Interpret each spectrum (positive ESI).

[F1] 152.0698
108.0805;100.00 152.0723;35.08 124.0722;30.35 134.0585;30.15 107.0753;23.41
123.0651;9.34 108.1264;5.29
Likely formula C8H9NO2 ([M+H]+, ion C8H10NO2+). Confidence 0.85. tR 100 s.
Possible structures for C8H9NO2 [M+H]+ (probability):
  4-amino-3-methylbenzoic acid, Cc1cc(C(=O)O)ccc1N, p=0.12
  6-methyl-7,7a-dihydro-3H-1,3-benzoxazol-2-one, CC1=CC=C2NC(=O)OC2C1, p=0.05
  other, p=0.83
Annotated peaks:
  m/z 108.0805 C7H10N+ (CO2 lost)

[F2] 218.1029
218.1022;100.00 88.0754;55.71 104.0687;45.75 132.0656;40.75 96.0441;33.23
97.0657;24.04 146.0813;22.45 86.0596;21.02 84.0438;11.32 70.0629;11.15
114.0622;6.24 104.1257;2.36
Tentative composition C9H16NO5+. This scan alone may not settle the call. Confidence 0.78. tR 102 s.
Annotated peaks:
  m/z 84.0438 C4H6NO+
  m/z 86.0596 C4H8NO+
  m/z 88.0754 C4H10NO+
  m/z 96.0441 C5H6NO+
  m/z 97.0657 C6H9O+
  m/z 132.0656 C5H10NO3+ (C4H6O2 lost)
  m/z 146.0813 C6H12NO3+ (C3H4O2 lost)
  m/z 218.1022 C9H16NO5+ precursor

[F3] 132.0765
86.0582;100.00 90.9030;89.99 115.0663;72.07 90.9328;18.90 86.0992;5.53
Likely formula C4H9N3O2 ([M+H]+, ion C4H10N3O2+). Much of the strong signal is not assigned to this ion. tR 105 s.

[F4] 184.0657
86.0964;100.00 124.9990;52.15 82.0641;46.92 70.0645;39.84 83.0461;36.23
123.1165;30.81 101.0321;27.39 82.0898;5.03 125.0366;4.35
Small ions: 86.0964 C5H12N+. tR 105 s.

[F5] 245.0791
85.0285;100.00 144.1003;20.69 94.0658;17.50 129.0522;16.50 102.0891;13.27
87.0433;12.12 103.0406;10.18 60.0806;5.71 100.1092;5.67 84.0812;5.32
Small ions: 94.0658 C6H8N+, 87.0433 C4H7O2+, 85.0285 C4H5O2+, 84.0812 C5H10N+, 60.0806 C3H10N+. tR 105 s.

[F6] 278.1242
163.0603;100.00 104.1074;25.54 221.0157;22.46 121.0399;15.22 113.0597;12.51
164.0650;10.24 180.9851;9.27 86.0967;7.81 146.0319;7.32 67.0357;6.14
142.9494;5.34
Likely Queuine, Nc1nc2[nH]cc(CNC3C=CC(O)C3O)c2c(=O)[nH]1 (C12H15N5O3, [M+H]+). Confidence 0.74. tR 107 s.
Possible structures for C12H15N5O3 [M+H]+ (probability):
  Queuine, Nc1nc2[nH]cc(CNC3C=CC(O)C3O)c2c(=O)[nH]1, p=0.74
  other, p=0.26
Annotated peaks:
  m/z 86.0967 C5H12N+
  m/z 113.0597 C6H9O2+
  m/z 121.0399 C6H5N2O+
  m/z 163.0603 C7H7N4O+ from *Cc1c[nH]c2nc(N)[nH]c(=O)c12

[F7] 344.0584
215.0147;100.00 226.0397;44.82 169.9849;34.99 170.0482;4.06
Likely formula C11H15NO10 ([M+Na]+, ion C11H15NNaO10+). Class: Carboxylic acids and derivatives. This scan alone may not settle the call. Confidence 0.90. tR 107 s.
Possible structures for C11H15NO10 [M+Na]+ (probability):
  O=C(O)CCC(NC(=O)CC(O)(CC(=O)O)C(=O)O)C(=O)O, p=0.14
  O=C(O)CCC(NC(=O)C(O)(CC(=O)O)CC(=O)O)C(=O)O, p=0.04
  NC(CCC(=O)OC(CC(=O)O)(CC(=O)O)C(=O)O)C(=O)O, p=0.04
  NC(CCC(=O)O)C(=O)OC(CC(=O)O)(CC(=O)O)C(=O)O, p=0.04
  other, p=0.74
Annotated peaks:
  m/z 215.0147 C6H8NaO7+

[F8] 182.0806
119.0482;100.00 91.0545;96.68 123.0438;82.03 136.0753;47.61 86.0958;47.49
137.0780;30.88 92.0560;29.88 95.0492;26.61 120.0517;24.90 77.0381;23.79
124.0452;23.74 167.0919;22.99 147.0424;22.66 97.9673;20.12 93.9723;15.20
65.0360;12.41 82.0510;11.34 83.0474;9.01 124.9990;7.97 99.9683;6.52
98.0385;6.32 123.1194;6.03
Likely Tyrosine, NC(Cc1ccc(O)cc1)C(=O)O (C9H11NO3, [M+H]+). Class: Carboxylic acids and derivatives. This scan alone may not settle the call. Confidence 0.84. tR 110 s.
Possible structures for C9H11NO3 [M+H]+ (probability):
  Tyrosine, NC(Cc1ccc(O)cc1)C(=O)O, p=0.84
  other, p=0.16
Annotated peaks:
  m/z 77.0381 C6H5+ phenyl
  m/z 91.0545 C7H7+ benzyl/tropylium
  m/z 95.0492 C6H7O+ from *c1ccc(O)cc1
  m/z 119.0482 C8H7O+ (CH5NO2 lost)
  m/z 123.0438 C7H7O2+ (C2H5NO lost)
  m/z 136.0753 C8H10NO+ tyrosine immonium

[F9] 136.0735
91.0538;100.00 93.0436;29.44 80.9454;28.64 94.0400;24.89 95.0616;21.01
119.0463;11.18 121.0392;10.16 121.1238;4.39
Neutral losses: NH3 to 119.0463. Small ions: 91.0538 C7H7+. tR 110 s.

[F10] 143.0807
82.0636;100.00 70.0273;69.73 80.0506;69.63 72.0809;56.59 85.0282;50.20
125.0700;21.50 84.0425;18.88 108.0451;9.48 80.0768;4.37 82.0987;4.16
The ion is C6H11N2O2+. This scan alone may not settle the call. tR 113 s.

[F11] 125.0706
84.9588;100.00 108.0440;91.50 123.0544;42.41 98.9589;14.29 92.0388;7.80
Likely formula C6H8N2O ([M+H]+, ion C6H9N2O+). tR 114 s.

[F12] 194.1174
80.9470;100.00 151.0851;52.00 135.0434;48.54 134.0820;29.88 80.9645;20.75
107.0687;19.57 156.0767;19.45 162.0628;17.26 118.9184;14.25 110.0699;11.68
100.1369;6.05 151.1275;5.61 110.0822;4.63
Tentative composition C11H16NO2+. Much of the strong signal is not assigned to this ion. tR 116 s.

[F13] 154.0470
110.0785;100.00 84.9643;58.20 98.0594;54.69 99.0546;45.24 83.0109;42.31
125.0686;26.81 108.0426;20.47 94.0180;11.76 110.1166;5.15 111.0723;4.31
Neutral losses: CH2O2 to 108.0426. tR 119 s.

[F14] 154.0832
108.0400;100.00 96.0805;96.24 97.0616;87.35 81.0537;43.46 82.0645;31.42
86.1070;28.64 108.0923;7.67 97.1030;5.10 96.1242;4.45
Tentative composition C6H13NNaO2+. This scan alone may not settle the call. Confidence 0.64. tR 121 s.
Possible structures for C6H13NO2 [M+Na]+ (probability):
  4-(2-Hydroxyethyl)morpholine, OCCN1CCOCC1, p=0.24
  other, p=0.76
Annotated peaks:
  m/z 82.0645 C5H8N+ (CH5NaO2 lost)
  m/z 96.0805 C6H10N+ (H3NaO2 lost)
  m/z 97.0616 C4H10NaO+ (C2H3NO lost)

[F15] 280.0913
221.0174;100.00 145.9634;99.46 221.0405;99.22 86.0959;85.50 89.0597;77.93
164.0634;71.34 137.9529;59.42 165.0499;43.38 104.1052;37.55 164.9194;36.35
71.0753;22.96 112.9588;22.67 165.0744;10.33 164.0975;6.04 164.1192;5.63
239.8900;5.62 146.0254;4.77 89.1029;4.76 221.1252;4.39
Likely Glycero-3-phosphocholine, C[N+](C)(C)CCOP(=O)([O-])OCC(O)CO (C8H20NO6P, [M+Na]+). tR 124 s.

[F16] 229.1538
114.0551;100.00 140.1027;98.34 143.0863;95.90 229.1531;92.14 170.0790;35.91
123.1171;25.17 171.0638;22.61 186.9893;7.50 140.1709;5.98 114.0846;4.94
Tentative composition C11H21N2O3+. This scan alone may not settle the call. tR 124 s.

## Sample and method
Source: Homo sapiens
Mass spectrometer: 6540 Q-TOF LC/MS
Preparation in this study: Intracellular metabolites extracted with cold acetonitrile/water and methanol:ACN:water; HSS T3 C18 reversed-phase UPLC, Agilent 6540 Q-TOF, positive mode, data-dependent MS/MS.
Treatment: IL-12/IL-18 cytokines
Time: 16 h
Material: MAIT cells (CD161+ TCR Va7.2+), intracellular extract
Study: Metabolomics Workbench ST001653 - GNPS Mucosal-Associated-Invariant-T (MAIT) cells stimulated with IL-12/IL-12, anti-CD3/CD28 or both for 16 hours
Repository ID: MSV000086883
